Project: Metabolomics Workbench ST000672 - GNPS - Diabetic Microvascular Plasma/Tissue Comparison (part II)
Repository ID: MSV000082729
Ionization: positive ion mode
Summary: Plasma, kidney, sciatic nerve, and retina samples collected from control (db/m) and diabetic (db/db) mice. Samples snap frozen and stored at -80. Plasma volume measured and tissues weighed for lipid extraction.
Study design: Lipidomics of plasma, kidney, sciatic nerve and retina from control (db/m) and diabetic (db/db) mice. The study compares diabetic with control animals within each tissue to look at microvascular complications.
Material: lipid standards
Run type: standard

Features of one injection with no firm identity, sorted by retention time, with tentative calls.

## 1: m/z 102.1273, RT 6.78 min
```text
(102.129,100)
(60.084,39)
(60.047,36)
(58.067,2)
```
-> Best ion formula, uncertain: C6H16N+.

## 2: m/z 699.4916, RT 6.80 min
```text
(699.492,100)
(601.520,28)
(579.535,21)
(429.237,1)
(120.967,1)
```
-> C37H73NaO8P+; most likely C37H73O8P as [M+Na]+. No structure assigned. (p = 0.80).
Peak formulas, by exact mass: m/z 579.535 C35H72NaO4+; m/z 601.520 C37H70NaO4+ (H3PO4 lost); m/z 699.492 C37H73NaO8P+ (precursor)

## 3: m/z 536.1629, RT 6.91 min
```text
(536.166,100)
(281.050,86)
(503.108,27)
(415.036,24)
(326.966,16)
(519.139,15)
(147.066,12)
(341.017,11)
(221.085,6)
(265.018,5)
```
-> Reads as siloxane background ion. (p = 0.95)

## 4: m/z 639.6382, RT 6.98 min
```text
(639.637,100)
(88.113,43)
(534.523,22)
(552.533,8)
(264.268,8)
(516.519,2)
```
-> Low-mass fragments fit 88.113 C5H14N+. Ranked ion formulas (unconfirmed): C40H83N2O3+ (score 0.38, explains 60%).

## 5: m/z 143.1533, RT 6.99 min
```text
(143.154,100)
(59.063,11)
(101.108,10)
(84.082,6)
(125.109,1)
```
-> C8H19N2+; most likely C8H18N2 as [M+H]+. No structure assigned. (p = 0.87).
Peak formulas, by exact mass: m/z 84.082 C5H10N+ (C3H9N lost); m/z 101.108 C5H13N2+ (C3H6 lost); m/z 143.154 C8H19N2+ (precursor)
Candidates for C8H18N2 [M+H]+, with the chance of each: N,N'-di(propan-2-yl)ethene-1,2-diamine, CC(C)NC=CNC(C)C (0.06); N,N'-di(propan-2-yl)ethanimidamide, CC(=NC(C)C)NC(C)C (0.06); something else (0.88)

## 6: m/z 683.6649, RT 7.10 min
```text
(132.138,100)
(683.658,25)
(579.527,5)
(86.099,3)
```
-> Low-mass fragments fit 132.138 C7H18NO+. Ranked ion formulas (unconfirmed): C42H87N2O4+ (score 0.34, explains 46%).

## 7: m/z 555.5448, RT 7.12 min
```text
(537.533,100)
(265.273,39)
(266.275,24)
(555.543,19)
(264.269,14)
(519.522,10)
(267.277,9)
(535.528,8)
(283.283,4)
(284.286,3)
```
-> Precursor loses H2O to 537.533, 2 H2O to 519.522.

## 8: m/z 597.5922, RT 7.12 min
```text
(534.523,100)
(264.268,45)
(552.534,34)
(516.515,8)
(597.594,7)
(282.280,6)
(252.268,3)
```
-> Likely the lipid Cer 37:1;O2 (C37H73NO3, [M+NH4]+). (p = 0.81).
Peak formulas, by exact mass: m/z 264.268 C18H34N+; m/z 282.280 C18H36NO+; m/z 516.515 C35H66NO+ (C2H11NO2 lost); m/z 534.523 C35H68NO2+ (C2H9NO lost); m/z 552.534 C35H70NO3+ (C2H7N lost); m/z 597.594 C37H77N2O3+ (precursor)

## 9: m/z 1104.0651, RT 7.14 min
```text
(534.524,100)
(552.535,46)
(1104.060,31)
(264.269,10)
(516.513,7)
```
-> Best ion formula, uncertain: C70H139N2O6+. Much of the strong signal is not assigned to this ion.

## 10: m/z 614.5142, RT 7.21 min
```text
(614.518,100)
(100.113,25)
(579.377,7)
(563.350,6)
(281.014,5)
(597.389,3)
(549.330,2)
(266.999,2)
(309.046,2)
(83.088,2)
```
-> Best ion formula, uncertain: C39H68NO4+. This ion alone may not settle the call. (p = 0.85).
Peak formulas, by exact mass: m/z 100.113 C6H14N+; m/z 614.518 C39H68NO4+ (precursor)

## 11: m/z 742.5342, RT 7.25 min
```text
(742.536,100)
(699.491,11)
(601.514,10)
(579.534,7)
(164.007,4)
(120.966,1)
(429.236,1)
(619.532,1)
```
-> A weak lead: PE 34:0, C39H78NO8P, [M+Na]+. (p = 0.66).
Peak formulas, by exact mass: m/z 429.236 C20H39NaO6P+; m/z 601.514 C37H70NaO4+; m/z 699.491 C37H73NaO8P+ (C2H5N lost); m/z 742.536 C39H78NNaO8P+ (precursor)

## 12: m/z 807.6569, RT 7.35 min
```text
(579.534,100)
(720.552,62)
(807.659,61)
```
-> A weak lead: HexCer 42:3;O3, C48H89NO9, [M+H-H2O]+. The selected precursor is its M+1 isotope peak. (p = 0.57)

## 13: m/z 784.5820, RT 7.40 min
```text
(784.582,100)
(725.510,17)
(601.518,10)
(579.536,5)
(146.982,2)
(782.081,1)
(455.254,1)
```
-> Best ion formula, uncertain: C42H84NNaO8P+. (p = 0.63).
Peak formulas, by exact mass: m/z 146.982 C2H5NaO4P+; m/z 725.510 C39H75NaO8P+ (C3H9N lost); m/z 784.582 C42H84NNaO8P+ (precursor)

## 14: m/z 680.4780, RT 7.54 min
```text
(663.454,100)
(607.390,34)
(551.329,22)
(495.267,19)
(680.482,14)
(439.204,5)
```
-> [M+NH4]+ of C42H63O4P; probably Tris(2,4-di-tert-butylphenyl)phosphate, CC(C)(C)c1ccc(OP(=O)(Oc2ccc(C(C)(C)C)cc2C(C)(C)C)Oc2ccc(C(C)(C)C)cc2C(C)(C)C)c(C(C)(C)C)c1 or a near isomer. Class: Organic phosphoric acids and derivatives. (p = 0.78).
Peak formulas, by exact mass: m/z 439.204 C26H32O4P+; m/z 495.267 C30H40O4P+; m/z 551.329 C34H48O4P+; m/z 607.390 C38H56O4P+ (C4H11N lost); m/z 663.454 C42H64O4P+ (NH3 lost); m/z 680.482 C42H67NO4P+ (precursor)
Candidates for C42H63O4P [M+NH4]+, with the chance of each: Tris(2,4-di-tert-butylphenyl)phosphate, CC(C)(C)c1ccc(OP(=O)(Oc2ccc(C(C)(C)C)cc2C(C)(C)C)Oc2ccc(C(C)(C)C)cc2C(C)(C)C)c(C(C)(C)C)c1 (0.37); tris(3,5-ditert-butylphenyl) phosphate, CC(C)(C)c1cc(OP(=O)(Oc2cc(C(C)(C)C)cc(C(C)(C)C)c2)Oc2cc(C(C)(C)C)cc(C(C)(C)C)c2)cc(C(C)(C)C)c1 (0.04); something else (0.59)

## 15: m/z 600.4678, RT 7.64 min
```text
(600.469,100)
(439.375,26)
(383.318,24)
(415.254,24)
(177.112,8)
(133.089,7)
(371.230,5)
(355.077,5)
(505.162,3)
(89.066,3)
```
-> Best ion formula, uncertain: C30H66NO10+. The call may need more than this one scan.
